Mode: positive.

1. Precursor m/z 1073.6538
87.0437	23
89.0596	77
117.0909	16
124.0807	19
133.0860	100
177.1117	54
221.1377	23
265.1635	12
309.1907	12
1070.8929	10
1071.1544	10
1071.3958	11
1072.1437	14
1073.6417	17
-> Small ions: 89.0596 C4H9O2+, 87.0437 C4H7O2+. Possible markers: 89.0596 (polyethylene glycol unit). No formula scored well. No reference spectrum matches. tR 4.6 min.

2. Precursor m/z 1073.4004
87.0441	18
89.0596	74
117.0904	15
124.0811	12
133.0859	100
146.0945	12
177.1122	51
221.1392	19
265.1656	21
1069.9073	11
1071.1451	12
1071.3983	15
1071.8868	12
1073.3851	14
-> Small ions: 89.0596 C4H9O2+, 87.0441 C4H7O2+. Possible markers: 89.0596 (polyethylene glycol unit). No formula scored well. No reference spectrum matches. tR 4.6 min.

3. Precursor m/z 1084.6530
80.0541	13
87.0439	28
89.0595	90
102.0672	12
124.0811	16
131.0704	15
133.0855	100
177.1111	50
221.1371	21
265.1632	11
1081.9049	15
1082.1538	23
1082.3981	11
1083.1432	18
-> Small ions: 131.0704 C6H11O3+, 89.0595 C4H9O2+, 87.0439 C4H7O2+. Possible markers: 89.0595 (polyethylene glycol unit). No formula scored well. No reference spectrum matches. tR 4.6 min.

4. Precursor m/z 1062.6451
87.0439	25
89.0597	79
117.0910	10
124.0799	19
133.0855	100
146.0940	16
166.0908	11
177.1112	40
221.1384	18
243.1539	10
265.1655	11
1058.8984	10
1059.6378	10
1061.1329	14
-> Small ions: 117.0910 C6H13O2+, 89.0597 C4H9O2+, 87.0439 C4H7O2+. Possible markers: 89.0597 (polyethylene glycol unit). No formula scored well. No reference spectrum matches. tR 4.6 min.

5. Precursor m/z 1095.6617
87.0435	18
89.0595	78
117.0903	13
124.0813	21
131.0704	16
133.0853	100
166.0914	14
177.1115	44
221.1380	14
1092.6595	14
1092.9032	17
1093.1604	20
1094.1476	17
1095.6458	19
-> Small ions: 131.0704 C6H11O3+, 89.0595 C4H9O2+, 87.0435 C4H7O2+. Possible markers: 89.0595 (polyethylene glycol unit). No formula scored well. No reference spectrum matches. tR 4.6 min.

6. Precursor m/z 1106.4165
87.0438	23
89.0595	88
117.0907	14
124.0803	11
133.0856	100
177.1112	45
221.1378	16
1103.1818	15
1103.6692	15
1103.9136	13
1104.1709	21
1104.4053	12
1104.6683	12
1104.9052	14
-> Small ions: 89.0595 C4H9O2+, 87.0438 C4H7O2+. Possible markers: 89.0595 (polyethylene glycol unit). No formula scored well. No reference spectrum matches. tR 4.6 min.

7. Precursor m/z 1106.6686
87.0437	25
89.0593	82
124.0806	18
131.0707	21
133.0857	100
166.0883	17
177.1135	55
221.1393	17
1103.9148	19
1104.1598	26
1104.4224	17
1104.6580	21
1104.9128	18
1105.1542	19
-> Small ions: 131.0707 C6H11O3+, 89.0593 C4H9O2+, 87.0437 C4H7O2+. Possible markers: 89.0593 (polyethylene glycol unit). No formula scored well. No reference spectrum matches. tR 4.6 min.

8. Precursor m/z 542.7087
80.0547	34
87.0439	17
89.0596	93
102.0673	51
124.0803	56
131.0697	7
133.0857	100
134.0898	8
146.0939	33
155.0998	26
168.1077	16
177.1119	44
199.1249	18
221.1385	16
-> Small ions: 89.0596 C4H9O2+, 87.0439 C4H7O2+. Possible markers: 89.0596 (polyethylene glycol unit). No formula scored well. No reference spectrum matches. tR 4.6 min.

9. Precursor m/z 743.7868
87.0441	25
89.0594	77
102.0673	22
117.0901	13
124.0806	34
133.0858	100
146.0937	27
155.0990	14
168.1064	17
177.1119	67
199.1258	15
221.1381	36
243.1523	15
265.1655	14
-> Small ions: 89.0594 C4H9O2+, 87.0441 C4H7O2+. Possible markers: 89.0594 (polyethylene glycol unit). No formula scored well. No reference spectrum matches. tR 4.6 min.

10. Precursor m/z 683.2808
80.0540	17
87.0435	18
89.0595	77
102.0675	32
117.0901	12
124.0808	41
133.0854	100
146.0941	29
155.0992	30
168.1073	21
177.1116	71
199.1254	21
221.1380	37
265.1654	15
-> Small ions: 89.0595 C4H9O2+, 87.0435 C4H7O2+. Possible markers: 89.0595 (polyethylene glycol unit). No formula scored well. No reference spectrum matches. tR 4.6 min.

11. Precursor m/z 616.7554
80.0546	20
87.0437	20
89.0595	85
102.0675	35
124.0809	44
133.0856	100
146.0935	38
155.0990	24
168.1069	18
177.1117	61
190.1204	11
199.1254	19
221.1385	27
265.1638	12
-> Small ions: 89.0595 C4H9O2+, 87.0437 C4H7O2+. Possible markers: 89.0595 (polyethylene glycol unit). No formula scored well. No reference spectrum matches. tR 4.6 min.

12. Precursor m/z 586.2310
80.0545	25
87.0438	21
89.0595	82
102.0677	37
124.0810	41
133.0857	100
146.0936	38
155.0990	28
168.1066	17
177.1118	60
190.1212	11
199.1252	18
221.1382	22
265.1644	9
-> Small ions: 89.0595 C4H9O2+, 87.0438 C4H7O2+. Possible markers: 89.0595 (polyethylene glycol unit). No formula scored well. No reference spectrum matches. tR 4.6 min.

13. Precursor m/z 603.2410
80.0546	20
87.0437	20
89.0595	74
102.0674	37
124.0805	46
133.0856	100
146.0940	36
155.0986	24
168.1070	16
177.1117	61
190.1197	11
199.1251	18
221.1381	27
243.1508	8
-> Small ions: 89.0595 C4H9O2+, 87.0437 C4H7O2+. Possible markers: 89.0595 (polyethylene glycol unit). No formula scored well. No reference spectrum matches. tR 4.6 min.

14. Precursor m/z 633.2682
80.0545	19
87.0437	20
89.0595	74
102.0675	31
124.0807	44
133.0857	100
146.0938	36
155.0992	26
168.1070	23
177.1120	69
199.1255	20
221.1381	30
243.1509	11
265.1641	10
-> Small ions: 89.0595 C4H9O2+, 87.0437 C4H7O2+. Possible markers: 89.0595 (polyethylene glycol unit). No formula scored well. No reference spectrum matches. tR 4.6 min.

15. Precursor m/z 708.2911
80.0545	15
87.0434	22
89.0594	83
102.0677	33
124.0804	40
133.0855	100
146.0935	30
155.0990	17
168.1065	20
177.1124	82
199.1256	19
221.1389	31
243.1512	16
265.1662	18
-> Small ions: 89.0594 C4H9O2+, 87.0434 C4H7O2+. Possible markers: 89.0594 (polyethylene glycol unit). No formula scored well. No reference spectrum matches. tR 4.6 min.

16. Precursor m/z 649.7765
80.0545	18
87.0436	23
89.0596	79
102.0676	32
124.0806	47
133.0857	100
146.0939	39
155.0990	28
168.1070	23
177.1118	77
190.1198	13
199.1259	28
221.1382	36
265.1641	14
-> Small ions: 89.0596 C4H9O2+, 87.0436 C4H7O2+. Possible markers: 89.0596 (polyethylene glycol unit). No formula scored well. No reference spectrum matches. tR 4.6 min.

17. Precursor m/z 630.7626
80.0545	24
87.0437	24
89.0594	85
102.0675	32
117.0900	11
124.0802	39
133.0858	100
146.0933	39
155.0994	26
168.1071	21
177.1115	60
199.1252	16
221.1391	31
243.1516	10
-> Small ions: 89.0594 C4H9O2+, 87.0437 C4H7O2+. Possible markers: 89.0594 (polyethylene glycol unit). No formula scored well. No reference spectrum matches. tR 4.6 min.

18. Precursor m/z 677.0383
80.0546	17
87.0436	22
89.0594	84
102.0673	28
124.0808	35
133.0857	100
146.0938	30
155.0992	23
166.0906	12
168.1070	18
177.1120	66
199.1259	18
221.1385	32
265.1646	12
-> Small ions: 89.0594 C4H9O2+, 87.0436 C4H7O2+. Possible markers: 89.0594 (polyethylene glycol unit). No formula scored well. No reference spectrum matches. tR 4.6 min.

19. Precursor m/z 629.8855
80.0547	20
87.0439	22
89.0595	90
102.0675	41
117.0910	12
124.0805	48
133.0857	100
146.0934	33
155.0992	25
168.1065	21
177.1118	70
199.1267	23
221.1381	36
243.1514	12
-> Small ions: 117.0910 C6H13O2+, 89.0595 C4H9O2+, 87.0439 C4H7O2+. Possible markers: 89.0595 (polyethylene glycol unit). No formula scored well. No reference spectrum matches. tR 4.6 min.

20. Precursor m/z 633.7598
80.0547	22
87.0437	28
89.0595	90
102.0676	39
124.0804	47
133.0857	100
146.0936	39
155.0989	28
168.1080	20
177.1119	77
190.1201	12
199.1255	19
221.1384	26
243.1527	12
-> Small ions: 89.0595 C4H9O2+, 87.0437 C4H7O2+. Possible markers: 89.0595 (polyethylene glycol unit). No formula scored well. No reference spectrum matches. tR 4.6 min.

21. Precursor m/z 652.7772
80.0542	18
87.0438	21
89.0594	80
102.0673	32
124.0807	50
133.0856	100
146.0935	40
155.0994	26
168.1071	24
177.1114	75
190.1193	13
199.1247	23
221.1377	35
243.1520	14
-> Small ions: 89.0594 C4H9O2+, 87.0438 C4H7O2+. Possible markers: 89.0594 (polyethylene glycol unit). No formula scored well. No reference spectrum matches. tR 4.7 min.

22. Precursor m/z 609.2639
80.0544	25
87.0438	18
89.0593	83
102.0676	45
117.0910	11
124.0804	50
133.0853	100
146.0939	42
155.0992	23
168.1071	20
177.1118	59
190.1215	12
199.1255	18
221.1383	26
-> Small ions: 117.0910 C6H13O2+, 89.0593 C4H9O2+, 87.0438 C4H7O2+. Possible markers: 89.0593 (polyethylene glycol unit). No formula scored well. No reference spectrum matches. tR 4.7 min.

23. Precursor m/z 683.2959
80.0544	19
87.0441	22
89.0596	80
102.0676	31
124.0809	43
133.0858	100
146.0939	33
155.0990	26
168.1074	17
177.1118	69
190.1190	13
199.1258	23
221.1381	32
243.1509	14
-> Small ions: 89.0596 C4H9O2+, 87.0441 C4H7O2+. Possible markers: 89.0596 (polyethylene glycol unit). No formula scored well. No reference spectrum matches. tR 4.7 min.

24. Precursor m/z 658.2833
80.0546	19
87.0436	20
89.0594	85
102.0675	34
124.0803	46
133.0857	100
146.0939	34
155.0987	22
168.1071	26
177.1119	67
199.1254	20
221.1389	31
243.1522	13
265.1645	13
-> Small ions: 89.0594 C4H9O2+, 87.0436 C4H7O2+. Possible markers: 89.0594 (polyethylene glycol unit). No formula scored well. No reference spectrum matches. tR 4.7 min.

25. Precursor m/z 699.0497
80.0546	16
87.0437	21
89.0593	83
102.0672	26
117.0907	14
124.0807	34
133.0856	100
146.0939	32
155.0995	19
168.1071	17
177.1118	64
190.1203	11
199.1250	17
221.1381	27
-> Small ions: 89.0593 C4H9O2+, 87.0437 C4H7O2+. Possible markers: 89.0593 (polyethylene glycol unit). No formula scored well. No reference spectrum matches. tR 4.7 min.

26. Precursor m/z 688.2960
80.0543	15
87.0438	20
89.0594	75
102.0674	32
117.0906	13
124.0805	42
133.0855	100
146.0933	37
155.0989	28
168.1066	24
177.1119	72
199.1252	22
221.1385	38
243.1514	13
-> Small ions: 89.0594 C4H9O2+, 87.0438 C4H7O2+. Possible markers: 89.0594 (polyethylene glycol unit). No formula scored well. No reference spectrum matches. tR 4.7 min.

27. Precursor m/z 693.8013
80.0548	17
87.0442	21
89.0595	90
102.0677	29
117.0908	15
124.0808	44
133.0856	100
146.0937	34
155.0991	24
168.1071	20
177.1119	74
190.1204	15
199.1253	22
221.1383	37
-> Small ions: 89.0595 C4H9O2+, 87.0442 C4H7O2+. Possible markers: 89.0595 (polyethylene glycol unit). No formula scored well. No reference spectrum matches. tR 4.7 min.

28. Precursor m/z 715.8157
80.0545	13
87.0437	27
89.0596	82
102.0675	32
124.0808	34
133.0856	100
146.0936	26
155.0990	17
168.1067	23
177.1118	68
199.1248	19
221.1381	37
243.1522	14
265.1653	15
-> Small ions: 89.0596 C4H9O2+, 87.0437 C4H7O2+. Possible markers: 89.0596 (polyethylene glycol unit). No formula scored well. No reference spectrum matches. tR 4.7 min.

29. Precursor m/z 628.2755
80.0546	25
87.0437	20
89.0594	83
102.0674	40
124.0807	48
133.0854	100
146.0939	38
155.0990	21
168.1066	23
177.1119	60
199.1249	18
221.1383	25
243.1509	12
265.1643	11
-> Small ions: 89.0594 C4H9O2+, 87.0437 C4H7O2+. Possible markers: 89.0594 (polyethylene glycol unit). No formula scored well. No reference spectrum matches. tR 4.7 min.

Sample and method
Organism: Homo sapiens
Acquired on: maXis impact HD
Preparation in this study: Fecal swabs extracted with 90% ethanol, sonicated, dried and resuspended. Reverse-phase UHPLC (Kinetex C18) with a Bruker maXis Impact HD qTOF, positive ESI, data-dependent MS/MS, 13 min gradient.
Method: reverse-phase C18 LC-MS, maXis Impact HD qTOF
Extract: 90% ethanol-water
Material: stool (fecal swab)
Data set: American Gut Phase 1 - Metabolomics
Keywords: human, stool, fecal, metabolome
